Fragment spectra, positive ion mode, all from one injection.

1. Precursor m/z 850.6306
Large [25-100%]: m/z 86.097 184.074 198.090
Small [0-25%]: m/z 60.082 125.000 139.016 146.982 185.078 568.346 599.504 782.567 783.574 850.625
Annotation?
Ion C49H89NO8P+, likely [M+H]+ of C49H88NO8P; structure open. RT = 13.0 min.
Annotated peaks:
  60.082: C3H10N+
  86.097: C5H12N+
  125.000: C2H6O4P+
  139.016: C3H8O4P+
  198.090: C6H17NO4P+
  568.346: C30H51NO7P+
  783.574: C48H80O6P+ (CH9NO2 lost)

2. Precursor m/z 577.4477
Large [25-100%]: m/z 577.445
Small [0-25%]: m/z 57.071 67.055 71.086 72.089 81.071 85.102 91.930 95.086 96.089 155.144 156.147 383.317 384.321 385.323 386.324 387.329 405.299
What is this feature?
Best ion formula, uncertain: C33H62NaO6+. RT = 12.9 min.
Annotated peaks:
  57.071: C4H9+
  67.055: C5H7+
  71.086: C5H11+
  81.071: C6H9+
  85.102: C6H13+
  95.086: C7H11+
  155.144: C10H19O+
  405.299: C23H42NaO4+ (C10H20O2 lost)
  577.445: C33H62NaO6+ precursor

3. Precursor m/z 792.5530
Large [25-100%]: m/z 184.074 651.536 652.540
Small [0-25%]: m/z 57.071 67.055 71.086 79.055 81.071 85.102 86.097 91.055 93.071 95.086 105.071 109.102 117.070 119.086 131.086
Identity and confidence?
The ion is C45H79NO8P+. Class: Glycerophospholipids. RT = 12.9 min.
Annotated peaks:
  57.071: C4H9+
  67.055: C5H7+
  71.086: C5H11+
  79.055: C6H7+
  81.071: C6H9+
  85.102: C6H13+
  86.097: C5H12N+
  91.055: C7H7+
  93.071: C7H9+
  95.086: C7H11+
  105.071: C8H9+
  109.102: C8H13+
  117.070: C9H9+
  119.086: C9H11+
  131.086: C10H11+

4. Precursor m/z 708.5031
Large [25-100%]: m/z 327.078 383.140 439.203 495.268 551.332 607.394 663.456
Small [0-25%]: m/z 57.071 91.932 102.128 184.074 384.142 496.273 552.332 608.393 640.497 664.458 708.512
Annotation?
Fragments with one fitting formula: 102.128 C6H16N+, 57.071 C4H9+. RT = 13.1 min

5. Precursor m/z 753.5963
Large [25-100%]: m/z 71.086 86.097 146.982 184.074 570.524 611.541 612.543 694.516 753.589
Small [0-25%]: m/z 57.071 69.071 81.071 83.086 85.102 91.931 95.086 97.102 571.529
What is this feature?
Tentatively the lipid SM 36:1;O2 (C41H83N2O6P, [M+Na]+). A better scan would help confirm this. RT = 12.9 min.
Annotated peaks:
  57.071: C4H9+
  69.071: C5H9+
  71.086: C5H11+
  81.071: C6H9+
  83.086: C6H11+
  85.102: C6H13+
  86.097: C5H12N+
  95.086: C7H11+
  97.102: C7H13+
  612.543: C40H70NO3+ (CH13NNaO3P lost)
  694.516: C38H74NNaO6P+ (C3H9N lost)
  753.589: C41H83N2NaO6P+ precursor

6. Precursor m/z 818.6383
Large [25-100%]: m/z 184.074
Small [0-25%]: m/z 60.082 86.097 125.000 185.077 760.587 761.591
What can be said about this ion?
Best ion formula, uncertain: C47H90NNaO6P+. This ion alone may not settle the call. RT = 13.0 min.
Annotated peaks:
  86.097: C5H12N+

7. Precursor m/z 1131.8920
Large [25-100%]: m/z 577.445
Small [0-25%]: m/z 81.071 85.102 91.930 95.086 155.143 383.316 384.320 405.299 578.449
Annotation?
Best ion formula, uncertain: C66H124NaO12+. Some main peaks are unassigned, so the spectrum may be mixed. RT = 13.0 min

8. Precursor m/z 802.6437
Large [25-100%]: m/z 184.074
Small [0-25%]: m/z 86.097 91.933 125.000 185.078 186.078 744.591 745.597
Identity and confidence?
Tentatively the lipid SM 39:3;O3 (C44H85N2O7P, [M+NH4]+). RT = 12.9 min.
Annotated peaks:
  86.097: C5H12N+
  744.591: C42H83NO7P+ (C2H6N2 lost)

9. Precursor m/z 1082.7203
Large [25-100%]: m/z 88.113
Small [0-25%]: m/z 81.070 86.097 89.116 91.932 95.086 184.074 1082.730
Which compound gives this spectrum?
Fragments with one fitting formula: 95.086 C7H11+, 88.113 C5H14N+, 81.070 C6H9+. RT = 12.8 min

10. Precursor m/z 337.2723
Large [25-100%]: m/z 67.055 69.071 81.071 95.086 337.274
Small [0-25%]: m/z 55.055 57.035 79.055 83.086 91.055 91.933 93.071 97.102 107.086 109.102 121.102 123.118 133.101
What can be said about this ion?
Probably MG 18:2, C21H38O4, as [M+H-H2O]+. RT = 13.1 min.
Annotated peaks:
  55.055: C4H7+
  57.035: C3H5O+
  67.055: C5H7+
  69.071: C5H9+
  79.055: C6H7+
  81.071: C6H9+
  83.086: C6H11+
  91.055: C7H7+
  93.071: C7H9+
  95.086: C7H11+
  97.102: C7H13+
  107.086: C8H11+
  109.102: C8H13+
  121.102: C9H13+
  123.118: C9H15+
  133.101: C10H13+
  337.274: C21H37O3+ precursor

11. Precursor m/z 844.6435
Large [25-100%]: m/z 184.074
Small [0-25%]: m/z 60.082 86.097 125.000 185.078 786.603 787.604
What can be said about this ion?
Best ion formula, uncertain: C47H91NO9P+. RT = 12.9 min.
Annotated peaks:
  86.097: C5H12N+
  125.000: C2H6O4P+
  786.603: C44H85NO8P+ (C3H6O lost)

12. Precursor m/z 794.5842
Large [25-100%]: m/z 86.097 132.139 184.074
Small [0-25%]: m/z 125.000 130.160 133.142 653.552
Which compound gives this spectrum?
Fragments with one fitting formula: 132.139 C7H18NO+, 130.160 C8H20N+, 86.097 C5H12N+. RT = 13.1 min

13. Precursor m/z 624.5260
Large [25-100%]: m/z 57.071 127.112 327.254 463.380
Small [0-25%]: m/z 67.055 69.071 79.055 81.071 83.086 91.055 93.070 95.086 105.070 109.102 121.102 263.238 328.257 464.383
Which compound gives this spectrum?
Ion C37H70NO6+, likely [M+NH4]+ of C37H66O6; structure open. RT = 13.1 min.
Annotated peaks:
  57.071: C4H9+
  67.055: C5H7+
  69.071: C5H9+
  79.055: C6H7+
  81.071: C6H9+
  83.086: C6H11+
  91.055: C7H7+
  93.070: C7H9+
  95.086: C7H11+
  109.102: C8H13+
  127.112: C8H15O+
  263.238: C18H31O+
  327.254: C19H35O4+
  463.380: C29H51O4+ (C8H19NO2 lost)

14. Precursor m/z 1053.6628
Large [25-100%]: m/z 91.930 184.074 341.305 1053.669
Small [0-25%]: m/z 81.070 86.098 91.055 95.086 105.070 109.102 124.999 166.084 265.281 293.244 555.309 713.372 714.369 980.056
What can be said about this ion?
Fragments with one fitting formula: 105.070 C8H9+, 95.086 C7H11+, 86.098 C5H12N+, 81.070 C6H9+. RT = 12.8 min

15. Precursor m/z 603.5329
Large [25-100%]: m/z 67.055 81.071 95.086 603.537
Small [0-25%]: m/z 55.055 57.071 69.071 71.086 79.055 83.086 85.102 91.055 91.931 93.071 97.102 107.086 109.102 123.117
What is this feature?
Best ion formula, uncertain: C39H71O4+. RT = 13.2 min.
Annotated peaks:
  55.055: C4H7+
  57.071: C4H9+
  67.055: C5H7+
  69.071: C5H9+
  71.086: C5H11+
  79.055: C6H7+
  81.071: C6H9+
  83.086: C6H11+
  85.102: C6H13+
  91.055: C7H7+
  93.071: C7H9+
  95.086: C7H11+
  97.102: C7H13+
  107.086: C8H11+
  109.102: C8H13+
  123.117: C9H15+
  603.537: C39H71O4+ precursor

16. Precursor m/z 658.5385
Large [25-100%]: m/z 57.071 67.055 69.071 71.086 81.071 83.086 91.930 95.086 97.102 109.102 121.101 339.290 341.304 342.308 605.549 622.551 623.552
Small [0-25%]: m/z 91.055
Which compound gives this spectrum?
Best ion formula, uncertain: C41H72NO5+. RT = 13.1 min.
Annotated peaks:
  57.071: C4H9+
  67.055: C5H7+
  69.071: C5H9+
  71.086: C5H11+
  81.071: C6H9+
  83.086: C6H11+
  91.055: C7H7+
  95.086: C7H11+
  97.102: C7H13+
  109.102: C8H13+
  121.101: C9H13+
  339.290: C21H39O3+

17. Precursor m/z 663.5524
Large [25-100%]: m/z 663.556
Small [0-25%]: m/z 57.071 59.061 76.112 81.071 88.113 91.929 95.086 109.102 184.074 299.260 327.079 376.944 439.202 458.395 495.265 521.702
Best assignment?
Fragments with one fitting formula: 109.102 C8H13+, 95.086 C7H11+, 88.113 C5H14N+, 81.071 C6H9+, 59.061 C2H7N2+, 57.071 C4H9+. RT = 12.8 min

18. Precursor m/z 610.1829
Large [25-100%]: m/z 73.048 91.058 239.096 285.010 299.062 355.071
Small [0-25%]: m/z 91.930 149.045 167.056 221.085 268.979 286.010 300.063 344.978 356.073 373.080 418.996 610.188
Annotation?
Reads as siloxane background ion. RT = 13.0 min

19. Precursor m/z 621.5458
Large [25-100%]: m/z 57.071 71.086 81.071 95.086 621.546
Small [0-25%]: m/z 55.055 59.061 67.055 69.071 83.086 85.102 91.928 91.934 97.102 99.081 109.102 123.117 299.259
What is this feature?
Best ion formula, uncertain: C39H73O5+. RT = 12.8 min.
Annotated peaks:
  55.055: C4H7+
  57.071: C4H9+
  67.055: C5H7+
  69.071: C5H9+
  71.086: C5H11+
  81.071: C6H9+
  83.086: C6H11+
  85.102: C6H13+
  95.086: C7H11+
  97.102: C7H13+
  99.081: C6H11O+
  109.102: C8H13+
  123.117: C9H15+
  299.259: C18H35O3+
  621.546: C39H73O5+ precursor

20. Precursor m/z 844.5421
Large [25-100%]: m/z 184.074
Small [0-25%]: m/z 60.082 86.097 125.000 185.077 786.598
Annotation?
Tentatively the lipid PC 40:9;O (C48H78NO9P, [M+H]+). RT = 12.9 min.
Annotated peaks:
  86.097: C5H12N+
  125.000: C2H6O4P+

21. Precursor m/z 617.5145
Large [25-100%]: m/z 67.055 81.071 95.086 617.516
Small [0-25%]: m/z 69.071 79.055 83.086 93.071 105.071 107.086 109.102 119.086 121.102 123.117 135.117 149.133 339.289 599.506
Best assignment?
Best ion formula, uncertain: C39H69O5+. RT = 13.1 min.
Annotated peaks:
  67.055: C5H7+
  69.071: C5H9+
  79.055: C6H7+
  81.071: C6H9+
  83.086: C6H11+
  93.071: C7H9+
  95.086: C7H11+
  105.071: C8H9+
  107.086: C8H11+
  109.102: C8H13+
  119.086: C9H11+
  121.102: C9H13+
  123.117: C9H15+
  135.117: C10H15+
  149.133: C11H17+
  339.289: C21H39O3+
  599.506: C39H67O4+ (H2O lost)
  617.516: C39H69O5+ precursor

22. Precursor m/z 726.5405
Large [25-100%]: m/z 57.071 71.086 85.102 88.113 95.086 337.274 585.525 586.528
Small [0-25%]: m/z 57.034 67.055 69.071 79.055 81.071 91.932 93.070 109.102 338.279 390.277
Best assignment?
Probably PE O-36:4, C41H76NO7P, as [M+H]+. RT = 12.9 min.
Annotated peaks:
  57.034: C3H5O+
  57.071: C4H9+
  67.055: C5H7+
  69.071: C5H9+
  71.086: C5H11+
  79.055: C6H7+
  81.071: C6H9+
  85.102: C6H13+
  88.113: C5H14N+
  93.070: C7H9+
  95.086: C7H11+
  109.102: C8H13+
  337.274: C21H37O3+
  390.277: C20H41NO4P+
  585.525: C39H69O3+ (C2H8NO4P lost)

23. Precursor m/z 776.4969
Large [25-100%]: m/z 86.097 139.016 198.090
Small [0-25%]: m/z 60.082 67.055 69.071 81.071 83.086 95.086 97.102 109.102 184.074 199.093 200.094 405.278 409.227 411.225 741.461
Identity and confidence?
Fragments with one fitting formula: 109.102 C8H13+, 95.086 C7H11+, 86.097 C5H12N+, 83.086 C6H11+, 81.071 C6H9+, 69.071 C5H9+, 67.055 C5H7+, 60.082 C3H10N+. RT = 12.9 min

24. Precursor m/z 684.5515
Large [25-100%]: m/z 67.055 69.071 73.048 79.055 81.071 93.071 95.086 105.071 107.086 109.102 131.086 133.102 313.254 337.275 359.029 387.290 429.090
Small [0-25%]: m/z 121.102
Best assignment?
Ion C43H74NO5+, likely [M+NH4]+ of C43H70O5; structure open. RT = 13.0 min.
Annotated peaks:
  67.055: C5H7+
  69.071: C5H9+
  79.055: C6H7+
  81.071: C6H9+
  93.071: C7H9+
  95.086: C7H11+
  105.071: C8H9+
  107.086: C8H11+
  109.102: C8H13+
  121.102: C9H13+
  131.086: C10H11+
  133.102: C10H13+
  313.254: C22H33O+
  337.275: C21H37O3+
  387.290: C25H39O3+

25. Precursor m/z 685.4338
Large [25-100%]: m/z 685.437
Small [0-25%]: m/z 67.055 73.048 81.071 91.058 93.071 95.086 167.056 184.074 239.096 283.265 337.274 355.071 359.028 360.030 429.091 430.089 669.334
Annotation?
Reads as siloxane background ion. RT = 13.1 min

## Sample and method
Organism or sample type: Homo sapiens
MS platform: Q-Exactive
Study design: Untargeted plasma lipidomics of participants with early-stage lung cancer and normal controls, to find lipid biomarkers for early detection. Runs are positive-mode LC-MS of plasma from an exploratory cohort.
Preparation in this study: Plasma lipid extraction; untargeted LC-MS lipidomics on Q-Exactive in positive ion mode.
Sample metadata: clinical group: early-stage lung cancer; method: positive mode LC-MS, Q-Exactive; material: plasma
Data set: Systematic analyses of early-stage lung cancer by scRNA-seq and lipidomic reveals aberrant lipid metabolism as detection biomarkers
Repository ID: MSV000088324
